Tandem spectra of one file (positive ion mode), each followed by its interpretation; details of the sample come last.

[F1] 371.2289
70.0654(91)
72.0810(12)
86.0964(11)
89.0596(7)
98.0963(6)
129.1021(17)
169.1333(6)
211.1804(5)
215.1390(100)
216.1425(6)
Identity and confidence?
Tentative formulas, best first: C17H31N4O5+ 0.20. Low-mass fragments fit 98.0963 C6H12N+, 89.0596 C4H9O2+, 86.0964 C5H12N+, 72.0810 C4H10N+, 70.0654 C4H8N+. Often a marker: 70.0654 (proline immonium); isomers are possible. Retention 1.6 min.

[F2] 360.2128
72.0810(62) = C4H10N+
84.0444(17) = C4H6NO+
86.0965(100) = C5H12N+
102.0549(14) = C4H8NO2+
118.0862(52) = C5H12NO2+
132.1018(33) = C6H14NO2+
183.1127(30) = C9H15N2O2+
197.1284(35) = C10H17N2O2+
201.1232(27) = C9H17N2O3+
215.1391(40) = C10H19N2O3+
What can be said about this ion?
Tentatively Glu-Ile-Val, CCC(C)C(NC(=O)C(N)CCC(=O)O)C(=O)NC(C(=O)O)C(C)C or a related isomer (C16H29N3O6, [M+H]+). Estimated probability 0.51. Retention 1.7 min.
Chance of each structure for C16H29N3O6 [M+H]+: 34% Glu-Ile-Val, CCC(C)C(NC(=O)C(N)CCC(=O)O)C(=O)NC(C(=O)O)C(C)C; 9% Glu-Leu-Val, CC(C)CC(NC(=O)C(N)CCC(=O)O)C(=O)NC(C(=O)O)C(C)C; 57% other

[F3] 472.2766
70.0654(100) = C4H8N+
72.0810(36) = C4H10N+
86.0964(63) = C5H12N+
116.0705(9) = C5H10NO2+
147.0763(10) = C5H11N2O3+
197.1283(11) = C10H17N2O2+
215.1390(30) = C10H19N2O3+
229.1546(18) = C11H21N2O3+
245.1137(26) = C10H17N2O5+
254.1493(9) = C12H20N3O3+
Identity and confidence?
Ion C21H38N5O7+, likely [M+H]+ of C21H37N5O7; structure open. This scan alone may not settle the call. Estimated probability 0.89. Retention 1.7 min.

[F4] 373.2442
70.0654(6) = C4H8N+
86.0964(100) = C5H12N+
131.1178(11) = C6H15N2O+
132.1018(17) = C6H14NO2+
196.1443(8) = C10H18N3O+
197.1284(13) = C10H17N2O2+
215.1391(8) = C10H19N2O3+
225.1233(6) = C11H17N2O3+
242.1497(19) = C11H20N3O3+
243.1332(6) = C11H19N2O4+
What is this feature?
Tentatively Gln-Leu-Ile, CCC(C)C(NC(=O)C(CC(C)C)NC(=O)C(N)CCC(N)=O)C(=O)O or a related isomer (C17H32N4O5, [M+H]+). Estimated probability 0.51. Retention 1.9 min.

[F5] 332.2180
60.0448(7) = C2H6NO+
70.0654(8) = C4H8N+
72.0810(3)
86.0965(43) = C5H12N+
87.0553(8) = C3H7N2O+
128.1069(6) = C7H14NO+
132.1019(5) = C6H14NO2+
173.1284(100) = C8H17N2O2+
174.1320(4)
201.1232(19) = C9H17N2O3+
What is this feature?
Tentatively Ser-Ile-Leu, CCC(C)C(NC(=O)C(N)CO)C(=O)NC(CC(C)C)C(=O)O or a related isomer (C15H29N3O5, [M+H]+). Class: Carboxylic acids and derivatives. Estimated probability 0.51. Retention 2.1 min.
Chance of each structure for C15H29N3O5 [M+H]+: 16% Ser-Ile-Ile, CCC(C)C(NC(=O)C(NC(=O)C(N)CO)C(C)CC)C(=O)O; 10% Ser-Ile-Leu, CCC(C)C(NC(=O)C(N)CO)C(=O)NC(CC(C)C)C(=O)O; 4% Ser-Leu-Leu, CC(C)CC(NC(=O)C(CC(C)C)NC(=O)C(N)CO)C(=O)O; 4% Ser-Leu-Ile, CCC(C)C(NC(=O)C(CC(C)C)NC(=O)C(N)CO)C(=O)O; 66% other

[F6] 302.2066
70.0654(4)
75.0555(14) = C2H7N2O+
86.0964(51) = C5H12N+
120.0807(3)
132.1019(11) = C6H14NO2+
143.1178(100) = C7H15N2O+
144.1216(3)
171.1127(18) = C8H15N2O2+
What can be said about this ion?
Tentatively Gly-Leu-Ile, CCC(C)C(NC(=O)C(CC(C)C)NC(=O)CN)C(=O)O or a related isomer (C14H27N3O4, [M+H]+). Estimated probability 0.50. Retention 2.1 min.
Chance of each structure for C14H27N3O4 [M+H]+: 17% Gly-Ile-Ile, CCC(C)C(NC(=O)C(NC(=O)CN)C(C)CC)C(=O)O; 5% Gly-Leu-Ile, CCC(C)C(NC(=O)C(CC(C)C)NC(=O)CN)C(=O)O; 4% Gly-Ile-Leu, CCC(C)C(NC(=O)CN)C(=O)NC(CC(C)C)C(=O)O; 74% other

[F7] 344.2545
70.0654(9) = C4H8N+
72.0810(46) = C4H10N+
86.0964(100) = C5H12N+
132.1018(3)
185.1647(74) = C10H21N2O+
186.1681(3)
199.1803(8) = C11H23N2O+
213.1596(28) = C11H21N2O2+
227.1752(3)
231.1703(7) = C11H23N2O3+
Best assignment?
Tentatively Val-Leu-Ile, CCC(C)C(NC(=O)C(CC(C)C)NC(=O)C(N)C(C)C)C(=O)O or a related isomer (C17H33N3O4, [M+H]+). Class: Polypeptides. Estimated probability 0.52. Retention 2.1 min.
Chance of each structure for C17H33N3O4 [M+H]+: 6% Val-Ile-Ile, CCC(C)C(NC(=O)C(NC(=O)C(N)C(C)C)C(C)CC)C(=O)O; 4% Val-Ile-Leu, CCC(C)C(NC(=O)C(N)C(C)C)C(=O)NC(CC(C)C)C(=O)O; 3% Val-Leu-Ile, CCC(C)C(NC(=O)C(CC(C)C)NC(=O)C(N)C(C)C)C(=O)O; 87% other

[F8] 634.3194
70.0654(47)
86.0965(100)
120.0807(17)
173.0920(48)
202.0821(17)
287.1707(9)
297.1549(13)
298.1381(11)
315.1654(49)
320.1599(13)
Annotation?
Low-mass fragments fit 173.0920 C7H13N2O3+, 120.0807 C8H10N+, 86.0965 C5H12N+, 70.0654 C4H8N+. Often a marker: 120.0807 (phenylalanine immonium), 70.0654 (proline immonium); isomers are possible. Retention 2.2 min.

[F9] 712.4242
70.0654(92) = C4H8N+
86.0965(42) = C5H12N+
127.0865(13) = C6H11N2O+
155.0815(75) = C7H11N2O2+
256.1288(15) = C11H18N3O4+
284.1234(100) = C12H18N3O5+
369.2133(13)
397.2080(37)
486.2555(88) = C21H36N5O8+
487.2577(10)
Annotation?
Ion C33H58N7O10+, likely [M+H]+ of C33H57N7O10; structure open. Estimated probability 0.86. Retention 2.2 min.

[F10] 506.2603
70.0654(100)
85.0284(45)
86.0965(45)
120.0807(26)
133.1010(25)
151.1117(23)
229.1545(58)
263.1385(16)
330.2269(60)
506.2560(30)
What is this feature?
Low-mass fragments fit 151.1117 C10H15O+, 133.1010 C10H13+, 120.0807 C8H10N+, 86.0965 C5H12N+, 85.0284 C4H5O2+, 70.0654 C4H8N+. Often a marker: 120.0807 (phenylalanine immonium), 86.0965 (leucine or isoleucine immonium), 70.0654 (proline immonium); isomers are possible. Retention 2.3 min.

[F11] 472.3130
70.0654(60) = C4H8N+
72.0810(11) = C4H10N+
86.0965(100) = C5H12N+
120.0808(9) = C8H10N+
200.1393(20) = C9H18N3O2+
201.1234(13) = C9H17N2O3+
215.1392(8) = C10H19N2O3+
228.1342(13) = C10H18N3O3+
229.1547(26) = C11H21N2O3+
245.1859(10) = C12H25N2O3+
What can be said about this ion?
Ion C22H42N5O6+, likely [M+H]+ of C22H41N5O6; structure open. This scan alone may not settle the call. Estimated probability 0.86. Retention 2.3 min.

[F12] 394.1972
70.0654(6) = C4H8N+
86.0964(50) = C5H12N+
88.0392(5) = C3H6NO2+
120.0807(18) = C8H10N+
141.1021(9) = C7H13N2O+
156.1019(12) = C8H14NO2+
166.0862(14) = C9H12NO2+
183.1127(6) = C9H15N2O2+
201.1232(100) = C9H17N2O3+
229.1182(12) = C10H17N2O4+
Best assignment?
Tentatively Asp-Ile-Phe, CCC(C)C(NC(=O)C(N)CC(=O)O)C(=O)NC(Cc1ccccc1)C(=O)O or a related isomer (C19H27N3O6, [M+H]+). Estimated probability 0.52. Retention 2.3 min.
Chance of each structure for C19H27N3O6 [M+H]+: 52% Asp-Ile-Phe, CCC(C)C(NC(=O)C(N)CC(=O)O)C(=O)NC(Cc1ccccc1)C(=O)O; 7% Asp-Leu-Phe, CC(C)CC(NC(=O)C(N)CC(=O)O)C(=O)NC(Cc1ccccc1)C(=O)O; 41% other

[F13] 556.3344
70.0654(67) = C4H8N+
72.0809(4)
86.0964(39) = C5H12N+
136.0757(2)
169.1334(3)
201.1232(22) = C9H17N2O3+
215.1391(100) = C10H19N2O3+
216.1424(5)
229.1185(14) = C10H17N2O4+
229.1541(10) = C11H21N2O3+
Identity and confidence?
Ion formula probably C26H46N5O8+. Estimated probability 0.74. Retention 2.3 min.

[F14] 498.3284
70.0654(69) = C4H8N+
72.0810(32) = C4H10N+
86.0964(11) = C5H12N+
110.0713(5) = C5H8N3+
143.1178(12) = C7H15N2O+
171.1127(11) = C8H15N2O2+
183.1490(3)
215.1391(5) = C10H19N2O3+
229.1546(100) = C11H21N2O3+
230.1580(5)
Which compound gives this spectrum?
Tentatively CCC(C)C(N)C(=O)NC(C(=O)N1CCCC1C(=O)NC(C(=O)NC(C)C(=O)O)C(C)C)C(C)C or a related isomer (C24H43N5O6, [M+H]+). Estimated probability 0.51. Retention 2.3 min.

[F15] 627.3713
70.0654(72) = C4H8N+
86.0964(87) = C5H12N+
143.1178(23) = C7H15N2O+
199.1803(53) = C11H23N2O+
227.1754(55) = C12H23N2O2+
229.1547(7) = C11H21N2O3+
231.0974(100) = C9H15N2O5+
284.1962(62) = C14H26N3O3+
369.2860(29) = C19H37N4O3+
397.2808(12)
What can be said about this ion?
Ion formula probably C29H51N6O9+. This scan alone may not settle the call. Estimated probability 0.73. Retention 2.3 min.

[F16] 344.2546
60.0448(7) = C2H6NO+
70.0653(20) = C4H8N+
72.0810(56) = C4H10N+
85.0284(6) = C4H5O2+
86.0964(100) = C5H12N+
110.0712(4) = C5H8N3+
159.0915(5) = C10H11N2+
185.1647(76) = C10H21N2O+
213.1596(29) = C11H21N2O2+
245.1860(5) = C12H25N2O3+ loss of C5H9NO
What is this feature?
Tentatively Val-Leu-Ile, CCC(C)C(NC(=O)C(CC(C)C)NC(=O)C(N)C(C)C)C(=O)O or a related isomer (C17H33N3O4, [M+H]+). Estimated probability 0.51. Retention 2.4 min.
Chance of each structure for C17H33N3O4 [M+H]+: 6% Val-Ile-Ile, CCC(C)C(NC(=O)C(NC(=O)C(N)C(C)C)C(C)CC)C(=O)O; 4% Val-Ile-Leu, CCC(C)C(NC(=O)C(N)C(C)C)C(=O)NC(CC(C)C)C(=O)O; 3% Val-Leu-Ile, CCC(C)C(NC(=O)C(CC(C)C)NC(=O)C(N)C(C)C)C(=O)O; 87% other

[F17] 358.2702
69.0701(3)
70.0654(4) = C4H8N+
86.0964(100) = C5H12N+
87.0997(2)
199.1804(43) = C11H23N2O+
200.1836(2)
227.1754(14) = C12H23N2O2+
245.1858(5) = C12H25N2O3+
What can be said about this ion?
Ion C18H36N3O4+, likely [M+H]+ of C18H35N3O4; structure open. Estimated probability 0.99. Retention 2.5 min.
Chance of each structure for C18H35N3O4 [M+H]+: 15% Leu-leu-leu, CC(C)CC(N)C(=O)NC(CC(C)C)C(=O)NC(CC(C)C)C(=O)O; 4% Ile-Ile-Ile, CCC(C)C(N)C(=O)NC(C(=O)NC(C(=O)O)C(C)CC)C(C)CC; 81% other

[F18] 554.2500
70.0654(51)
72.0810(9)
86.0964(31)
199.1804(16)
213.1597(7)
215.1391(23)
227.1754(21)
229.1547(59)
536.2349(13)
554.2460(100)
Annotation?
Low-mass fragments fit 86.0964 C5H12N+, 72.0810 C4H10N+, 70.0654 C4H8N+. Often a marker: 86.0964 (leucine or isoleucine immonium), 70.0654 (proline immonium); isomers are possible. Retention 2.7 min.

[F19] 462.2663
126.0218(100) = C2H8NO3S+
159.1167(19) = C12H15+
199.1479(21) = C15H19+
208.0637(29) = C7H14NO4S+
209.1323(36) = C16H17+
213.1636(22) = C16H21+
227.1431(33) = C16H19O+
319.2415(44) = C24H31+
337.2520(81) = C24H33O+
462.2669(82) = precursor
What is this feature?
Ion formula probably C26H40NO4S+. Estimated probability 0.64. Retention 2.8 min.

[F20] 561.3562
126.0219(34) = C2H8NO3S+
127.0324(24) = C5H7N2S+
202.0643(19) = C15H8N+
209.1324(14)
319.2417(25) = C16H35N2O2S+
337.2520(50) = C16H37N2O3S+
462.2670(100) = C26H40NO4S+ loss of C2H13NO3
463.2704(16)
480.2771(19) = C26H42NO5S+ loss of C2H11NO2
544.2837(24)
Best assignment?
Ion C28H53N2O7S+, likely [M+NH4]+ of C28H49NO7S; structure open. Estimated probability 0.72. Retention 2.8 min.

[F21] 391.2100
67.0546(18) = C5H7+
79.0543(18) = C6H7+
91.0541(20) = C7H7+
93.0699(45) = C7H9+
107.0491(19) = C7H7O+
109.0647(22) = C7H9O+
121.0647(18) = C8H9O+
131.0855(18) = C10H11+
149.0234(100) = C8H5O3+
391.2096(52) = precursor
Annotation?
Ion C22H31O6+, likely [M+H]+ of C22H30O6; structure open. This scan alone may not settle the call. Estimated probability 0.75. Retention 2.9 min.

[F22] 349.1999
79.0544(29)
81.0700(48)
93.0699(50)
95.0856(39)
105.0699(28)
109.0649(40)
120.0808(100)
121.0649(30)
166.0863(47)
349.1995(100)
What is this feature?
Low-mass fragments fit 121.0649 C8H9O+, 120.0808 C8H10N+, 109.0649 C7H9O+, 105.0699 C8H9+, 95.0856 C7H11+, 93.0699 C7H9+, 81.0700 C6H9+, 79.0544 C6H7+. Often a marker: 120.0808 (phenylalanine immonium); isomers are possible. Retention 3.0 min.

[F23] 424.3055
58.0656(72) = C3H8N+
81.0700(42) = C6H9+
84.0809(100) = C5H10N+
93.0699(45) = C7H9+
105.0700(40) = C8H9+
109.0649(41) = C7H9O+
119.0857(38) = C9H11+
128.0706(39) = C6H10NO2+
129.1022(45)
130.0864(40) = C6H12NO2+
Annotation?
Ion formula probably C24H42NO5+. Estimated probability 0.84. Retention 3.2 min.

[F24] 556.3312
145.1012(20) = C11H13+
159.1168(21) = C12H15+
253.1948(18) = C19H25+
267.2103(52) = C20H27+
349.2892(27) = C26H37+
377.2840(52) = C27H37O+
457.3290(24) = C29H45O4+ loss of H5NO3S
475.3394(55) = C29H47O5+ loss of H3NO2S
476.3429(31)
502.2986(100) = C29H44NO4S+ loss of 3 H2O
What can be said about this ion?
Ion C29H50NO7S+, likely [M+H]+ of C29H49NO7S; structure open. Estimated probability 0.85. Retention 3.2 min.

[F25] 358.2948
81.0700(60) = C6H9+
91.0542(49) = C7H7+
93.0699(55) = C7H9+
95.0854(46) = C7H11+
105.0698(57) = C8H9+
107.0855(49) = C8H11+
119.0856(48) = C9H11+
131.0856(45) = C10H11+
133.1012(52) = C10H13+
308.2578(100) = C19H34NO2+ loss of CH6O2
Which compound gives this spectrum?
The ion is C20H40NO4+. This scan alone may not settle the call. Estimated probability 0.97. Retention 3.4 min.

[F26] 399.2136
73.0286(4) = C3H5O2+
81.0700(3) = C6H9+
89.0597(4)
93.0698(3) = C7H9+
95.0854(2) = C7H11+
137.0597(3) = C8H9O2+
301.1403(3) = C16H22NaO4+ loss of C6H10O
311.1609(13) = C18H24NaO3+ loss of C4H8O2
381.2039(5) = C22H30NaO4+ loss of H2O
399.2142(100) = precursor
Best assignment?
Ion formula probably C22H32NaO5+. This scan alone may not settle the call. Estimated probability 0.79. Retention 3.5 min.

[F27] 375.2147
79.0543(10) = C6H7+
81.0699(11) = C6H9+
91.0542(10) = C7H7+
93.0698(12) = C7H9+
95.0854(11) = C7H11+
105.0698(11) = C8H9+
109.0647(10) = C7H9O+
121.0647(10) = C8H9O+
245.1145(15)
375.2142(100) = precursor
What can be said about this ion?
Ion formula probably C22H31O5+. Estimated probability 0.84. Retention 3.6 min.

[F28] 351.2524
67.0545(34) = C5H7+
81.0700(48) = C6H9+
93.0698(41) = C7H9+
95.0855(35) = C7H11+
105.0698(35) = C8H9+
119.0854(38) = C9H11+
126.0218(100)
131.0854(35) = C10H11+
283.2050(34) = C20H27O+ loss of CH8O3
315.2304(57) = C21H31O2+ loss of 2 H2O
What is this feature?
The ion is C21H35O4+. Estimated probability 1.00. Retention 3.6 min.
Chance of each structure for C21H34O4 [M+H]+: 9% Carboprostacyclin, CCCCCC(O)C=CC1C(O)CC2CC(=CCCCC(=O)O)CC21; 91% other

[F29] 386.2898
81.0700(77) = C6H9+
91.0542(41) = C7H7+
109.0648(100) = C7H9O+
115.0865(37)
117.0698(58) = C9H9+
133.1012(44) = C10H13+
161.0960(59) = C11H13O+
304.2344(49)
305.2096(48) = C19H29O3+ loss of C2H11NO2
323.2211(64) = C19H31O4+ loss of C2H9NO
Identity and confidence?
Ion C21H40NO5+, likely [M+NH4]+ of C21H36O5; structure open. Estimated probability 0.88. Retention 3.7 min.

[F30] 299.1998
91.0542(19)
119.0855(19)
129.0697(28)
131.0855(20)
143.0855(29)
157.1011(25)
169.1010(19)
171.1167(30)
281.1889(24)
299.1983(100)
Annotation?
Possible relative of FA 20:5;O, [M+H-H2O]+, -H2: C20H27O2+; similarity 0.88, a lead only. Neutral losses: H2O to 281.1889. Low-mass fragments fit 171.1167 C13H15+, 169.1010 C13H13+, 157.1011 C12H13+, 143.0855 C11H11+, 131.0855 C10H11+, 129.0697 C10H9+, 119.0855 C9H11+, 91.0542 C7H7+. Often a marker: 91.0542 (benzyl or tropylium); isomers are possible. Retention 3.8 min.

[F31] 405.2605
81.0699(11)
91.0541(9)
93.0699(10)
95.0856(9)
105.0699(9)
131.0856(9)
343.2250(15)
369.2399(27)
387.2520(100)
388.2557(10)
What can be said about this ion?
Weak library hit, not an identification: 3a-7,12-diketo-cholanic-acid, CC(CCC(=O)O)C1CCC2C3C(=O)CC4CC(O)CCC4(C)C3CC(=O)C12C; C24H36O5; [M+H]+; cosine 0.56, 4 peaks. Tentative formulas, best first: C22H38NaO5+ 0.61. The first would be C22H38O5 as [M+Na]+. Assuming C22H38NaO5+: fragments: 387.2520 C22H36NaO4+, 131.0856 C10H11+, 105.0699 C8H9+, 95.0856 C7H11+, 93.0699 C7H9+, 91.0541 C7H7+, 81.0699 C6H9+. Neutral losses: 2 H2O to 369.2399. Retention 4.0 min.

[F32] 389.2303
62.0604(26)
67.0545(9) = C5H7+
79.0544(9) = C6H7+
81.0701(9) = C6H9+
93.0699(12) = C7H9+
119.0854(9) = C9H11+
131.0856(10) = C10H11+
259.1295(12) = C14H20NaO3+
349.1985(100) = C18H30NaO5+ loss of C3H4
389.2299(81) = precursor
Annotation?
Ion C21H34NaO5+, likely [M+Na]+ of C21H34O5; structure open. This scan alone may not settle the call. Estimated probability 0.77. Retention 4.0 min.

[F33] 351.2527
73.0650(35) = C4H9O+
93.0698(14) = C7H9+
107.0854(10) = C8H11+
121.1011(29) = C9H13+
149.0961(26) = C10H13O+
153.1273(17) = C10H17O+
163.1117(16) = C11H15O+
181.1222(32) = C11H17O2+
319.2264(100) = C20H31O3+ loss of CH4O
351.2523(20) = precursor
Identity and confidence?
Ion C21H35O4+, likely [M+H]+ of C21H34O4; structure open. Estimated probability 0.73. Retention 4.1 min.

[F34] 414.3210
135.1167(15) = C10H15+
137.0960(10) = C9H13O+
149.0960(13) = C10H13O+
153.1273(10) = C10H17O+
181.1221(9) = C11H17O2+
263.2001(17)
319.2263(100) = C20H31O3+ loss of C3H13NO2
320.2297(10)
337.2369(34) = C20H33O4+ loss of C3H11NO
351.2531(27) = C21H35O4+ loss of C2H9NO
Best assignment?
Ion formula probably C23H44NO5+. Estimated probability 0.63. Retention 4.1 min.

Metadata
Source given for the study: environmental samples
Mass spectrometer: Q Exactive
Preparation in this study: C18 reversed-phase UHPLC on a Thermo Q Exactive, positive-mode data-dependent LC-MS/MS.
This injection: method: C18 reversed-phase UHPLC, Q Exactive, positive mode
Data set: EMP 500 Metabolomics
